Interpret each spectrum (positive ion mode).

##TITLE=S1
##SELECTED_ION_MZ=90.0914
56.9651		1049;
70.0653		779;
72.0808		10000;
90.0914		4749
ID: [M+H]+ of C4H11NO; a weak lead is Dimethylethanolamine, CN(C)CCO or something close to it. Likely class: Organonitrogen compounds. Retention 0.9 min.
Annotated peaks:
- m/z 90.0914 C4H12NO+ precursor
- m/z 72.0808 C4H10N+ loss of H2O
Candidates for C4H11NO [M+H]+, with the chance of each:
- Dimethylethanolamine, CN(C)CCO, p=0.49
- not listed, p=0.51

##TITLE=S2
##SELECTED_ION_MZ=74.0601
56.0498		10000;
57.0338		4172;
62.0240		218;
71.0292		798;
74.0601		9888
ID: Ion C3H8NO+, likely [M+H]+ of C3H7NO; structure open. Retention 0.8 min.
Annotated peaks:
- m/z 74.0601 C3H8NO+ precursor
- m/z 57.0338 C3H5O+ loss of NH3
- m/z 56.0498 C3H6N+ loss of H2O
Candidates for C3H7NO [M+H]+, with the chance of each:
- Aminoacetone, CC(=O)CN, p=0.25
- Propanamide, CCC(N)=O, p=0.04
- 3-Aminopropanal, NCCC=O, p=0.03
- not listed, p=0.68

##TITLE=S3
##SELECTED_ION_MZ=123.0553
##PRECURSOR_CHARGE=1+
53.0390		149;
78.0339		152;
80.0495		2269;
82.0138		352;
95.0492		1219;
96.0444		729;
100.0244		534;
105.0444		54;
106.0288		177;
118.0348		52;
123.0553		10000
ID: [M+H]+ of C6H6N2O; a weak lead is Nicotinamide, NC(=O)c1cccnc1 or something close to it. Retention 0.9 min.
Annotated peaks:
- m/z 123.0553 C6H7N2O+ precursor
- m/z 106.0288 C6H4NO+ loss of NH3
- m/z 96.0444 C5H6NO+ loss of HCN
- m/z 80.0495 C5H6N+ loss of HNCO
- m/z 78.0339 C5H4N+ loss of CH3NO
- m/z 53.0390 C4H5+ loss of C2H2N2O
Candidates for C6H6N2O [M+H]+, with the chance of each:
- Nicotinamide, NC(=O)c1cccnc1, p=0.40
- not listed, p=0.60

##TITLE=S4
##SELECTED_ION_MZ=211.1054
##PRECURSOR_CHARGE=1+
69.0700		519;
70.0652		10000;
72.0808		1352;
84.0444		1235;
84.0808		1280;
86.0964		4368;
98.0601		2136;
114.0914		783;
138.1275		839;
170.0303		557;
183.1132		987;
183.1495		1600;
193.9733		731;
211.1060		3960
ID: Ion formula probably C8H16N2NaO3+. Retention 0.9 min.
Annotated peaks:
- m/z 211.1060 C8H16N2NaO3+ precursor
- m/z 114.0914 C6H12NO+ loss of C2H4NNaO2
- m/z 98.0601 C5H8NO+
- m/z 86.0964 C5H12N+
- m/z 84.0808 C5H10N+
- m/z 84.0444 C4H6NO+
- m/z 72.0808 C4H10N+
- m/z 70.0652 C4H8N+
- m/z 69.0700 C5H9+

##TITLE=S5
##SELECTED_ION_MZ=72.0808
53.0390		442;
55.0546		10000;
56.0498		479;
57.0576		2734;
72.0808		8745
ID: The ion is C4H10N+. Retention 0.9 min.
Annotated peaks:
- m/z 72.0808 C4H10N+ precursor
- m/z 56.0498 C3H6N+ loss of CH4
- m/z 55.0546 C4H7+ loss of NH3

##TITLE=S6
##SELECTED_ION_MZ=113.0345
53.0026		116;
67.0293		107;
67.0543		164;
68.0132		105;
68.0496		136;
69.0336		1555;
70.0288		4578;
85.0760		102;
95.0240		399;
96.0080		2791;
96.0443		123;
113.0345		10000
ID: [M+H]+ of C4H4N2O2; a weak lead is Uracil, O=c1cc[nH]c(=O)[nH]1 or something close to it. Likely class: Diazines. Retention 0.9 min.
Annotated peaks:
- m/z 113.0345 C4H5N2O2+ precursor
- m/z 96.0080 C4H2NO2+ loss of NH3
- m/z 95.0240 C4H3N2O+ loss of H2O
- m/z 70.0288 C3H4NO+ loss of HNCO
Candidates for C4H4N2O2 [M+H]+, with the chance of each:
- Uracil, O=c1cc[nH]c(=O)[nH]1, p=0.40
- not listed, p=0.60

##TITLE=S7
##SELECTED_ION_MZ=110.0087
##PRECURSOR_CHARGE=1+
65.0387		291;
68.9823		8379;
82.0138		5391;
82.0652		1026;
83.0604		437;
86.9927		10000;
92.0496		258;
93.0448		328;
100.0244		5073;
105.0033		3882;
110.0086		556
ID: Probably not a sample metabolite as such: magnesium adduct ion, MgC3H4NO2+. Retention 0.9 min.

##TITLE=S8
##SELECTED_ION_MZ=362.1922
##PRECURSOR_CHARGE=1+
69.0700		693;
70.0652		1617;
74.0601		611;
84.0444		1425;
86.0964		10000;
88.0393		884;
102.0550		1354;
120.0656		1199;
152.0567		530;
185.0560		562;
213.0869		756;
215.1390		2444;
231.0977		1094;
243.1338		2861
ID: [M+H]+ of C15H27N3O7; a weak lead is Ile-Glu-Thr, CCC(C)C(N)C(=O)NC(CCC(=O)O)C(=O)NC(C(=O)O)C(C)O or something close to it. Likely class: Polypeptides. Retention 1.0 min.
Annotated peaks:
- m/z 243.1338 C11H19N2O4+
- m/z 231.0977 C9H15N2O5+
- m/z 215.1390 C10H19N2O3+
- m/z 213.0869 C9H13N2O4+
- m/z 185.0560 C7H9N2O4+
- m/z 120.0656 C4H10NO3+
- m/z 102.0550 C4H8NO2+
- m/z 88.0393 C3H6NO2+
- m/z 86.0964 C5H12N+
- m/z 84.0444 C4H6NO+
- m/z 74.0601 C3H8NO+
- m/z 70.0652 C4H8N+
- m/z 69.0700 C5H9+
Candidates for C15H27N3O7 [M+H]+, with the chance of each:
- Ile-Glu-Thr, CCC(C)C(N)C(=O)NC(CCC(=O)O)C(=O)NC(C(=O)O)C(C)O, p=0.42
- Leu-Glu-Thr, CC(C)CC(N)C(=O)NC(CCC(=O)O)C(=O)NC(C(=O)O)C(C)O, p=0.07
- not listed, p=0.51

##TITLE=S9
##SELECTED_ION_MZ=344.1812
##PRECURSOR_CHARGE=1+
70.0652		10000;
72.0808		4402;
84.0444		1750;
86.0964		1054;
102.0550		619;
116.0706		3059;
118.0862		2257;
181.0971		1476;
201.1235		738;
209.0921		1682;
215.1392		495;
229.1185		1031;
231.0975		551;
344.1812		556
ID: [M+H]+ of C15H25N3O6; a weak lead is Glu-Val-Pro, CC(C)C(NC(=O)C(N)CCC(=O)O)C(=O)N1CCCC1C(=O)O or something close to it. Retention 0.8 min.
Annotated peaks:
- m/z 344.1812 C15H26N3O6+ precursor
- m/z 231.0975 C9H15N2O5+
- m/z 229.1185 C10H17N2O4+
- m/z 215.1392 C10H19N2O3+
- m/z 209.0921 C10H13N2O3+
- m/z 201.1235 C9H17N2O3+
- m/z 181.0971 C9H13N2O2+
- m/z 118.0862 C5H12NO2+
- m/z 116.0706 C5H10NO2+
- m/z 102.0550 C4H8NO2+
- m/z 86.0964 C5H12N+
- m/z 84.0444 C4H6NO+
- m/z 72.0808 C4H10N+
- m/z 70.0652 C4H8N+
Candidates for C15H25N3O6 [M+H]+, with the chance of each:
- Glu-Val-Pro, CC(C)C(NC(=O)C(N)CCC(=O)O)C(=O)N1CCCC1C(=O)O, p=0.58
- Val-Glu-Pro, CC(C)C(N)C(=O)NC(CCC(=O)O)C(=O)N1CCCC1C(=O)O, p=0.04
- Pro-Glu-Val, CC(C)C(NC(=O)C(CCC(=O)O)NC(=O)C1CCCN1)C(=O)O, p=0.04
- not listed, p=0.34

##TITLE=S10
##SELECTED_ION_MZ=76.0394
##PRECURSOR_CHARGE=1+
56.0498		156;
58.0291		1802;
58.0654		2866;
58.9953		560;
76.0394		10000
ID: Ion C2H6NO2+, likely [M+H]+ of C2H5NO2; structure open. Retention 0.8 min.

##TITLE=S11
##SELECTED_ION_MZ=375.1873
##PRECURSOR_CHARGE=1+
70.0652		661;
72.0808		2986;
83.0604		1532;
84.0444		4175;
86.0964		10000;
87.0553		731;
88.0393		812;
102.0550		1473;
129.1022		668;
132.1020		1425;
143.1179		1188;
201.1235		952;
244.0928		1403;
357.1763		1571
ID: [M+H]+ of C15H26N4O7; a weak lead is Asn-Glu-Ile, CCC(C)C(NC(=O)C(CCC(=O)O)NC(=O)C(N)CC(N)=O)C(=O)O or something close to it. Retention 1.0 min.
Annotated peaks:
- m/z 357.1763 C15H25N4O6+ loss of H2O
- m/z 244.0928 C9H14N3O5+
- m/z 201.1235 C9H17N2O3+
- m/z 143.1179 C7H15N2O+
- m/z 132.1020 C6H14NO2+
- m/z 129.1022 C6H13N2O+
- m/z 102.0550 C4H8NO2+
- m/z 88.0393 C3H6NO2+
- m/z 87.0553 C3H7N2O+
- m/z 86.0964 C5H12N+
- m/z 84.0444 C4H6NO+
- m/z 83.0604 C4H7N2+
- m/z 72.0808 C4H10N+
- m/z 70.0652 C4H8N+

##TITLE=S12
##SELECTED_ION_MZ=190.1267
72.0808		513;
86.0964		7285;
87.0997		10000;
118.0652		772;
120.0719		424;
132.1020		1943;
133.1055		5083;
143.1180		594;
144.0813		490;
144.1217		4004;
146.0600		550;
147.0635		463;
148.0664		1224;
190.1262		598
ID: The ion is C8H17N2O3+. What was isolated is the M+1 isotope of that ion. Retention 0.8 min.

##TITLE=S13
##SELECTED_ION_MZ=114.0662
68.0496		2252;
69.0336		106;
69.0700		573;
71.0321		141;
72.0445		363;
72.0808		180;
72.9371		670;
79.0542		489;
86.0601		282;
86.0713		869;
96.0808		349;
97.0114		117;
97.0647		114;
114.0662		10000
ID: The ion is C4H8N3O+. Retention 0.8 min.

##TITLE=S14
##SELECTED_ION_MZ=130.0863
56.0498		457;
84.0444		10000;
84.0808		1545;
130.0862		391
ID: Tentatively Pipecolic acid, O=C(O)C1CCCCN1 (C6H11NO2, [M+H]+). Likely class: Carboxylic acids and derivatives. Retention 0.9 min.
Annotated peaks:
- m/z 130.0862 C6H12NO2+ precursor
- m/z 84.0808 C5H10N+ loss of CH2O2
- m/z 84.0444 C4H6NO+ loss of C2H6O
- m/z 56.0498 C3H6N+ loss of C3H6O2
Candidates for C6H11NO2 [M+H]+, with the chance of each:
- Pipecolic acid, O=C(O)C1CCCCN1, p=0.65
- not listed, p=0.35

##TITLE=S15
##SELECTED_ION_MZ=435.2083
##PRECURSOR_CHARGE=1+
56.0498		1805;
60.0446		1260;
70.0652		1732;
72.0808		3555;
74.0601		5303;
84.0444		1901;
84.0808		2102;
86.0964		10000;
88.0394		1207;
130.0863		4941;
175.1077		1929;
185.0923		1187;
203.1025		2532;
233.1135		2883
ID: Ion C17H31N4O9+, likely [M+H]+ of C17H30N4O9; structure open. A better scan would help confirm this. Retention 0.8 min.
Annotated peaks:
- m/z 233.1135 C9H17N2O5+
- m/z 203.1025 C8H15N2O4+
- m/z 185.0923 C8H13N2O3+
- m/z 175.1077 C7H15N2O3+
- m/z 130.0863 C6H12NO2+
- m/z 88.0394 C3H6NO2+
- m/z 86.0964 C5H12N+
- m/z 84.0808 C5H10N+
- m/z 84.0444 C4H6NO+
- m/z 74.0601 C3H8NO+
- m/z 72.0808 C4H10N+
- m/z 70.0652 C4H8N+
- m/z 60.0446 C2H6NO+
- m/z 56.0498 C3H6N+

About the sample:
Species: Mus musculus
Instrument: Q Exactive
Treatment: uninfected control
Method: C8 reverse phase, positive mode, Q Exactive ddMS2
Material: small intestine contents
Time: 12 days post infection
Project: Mice GIMap Small-Intestine Positive
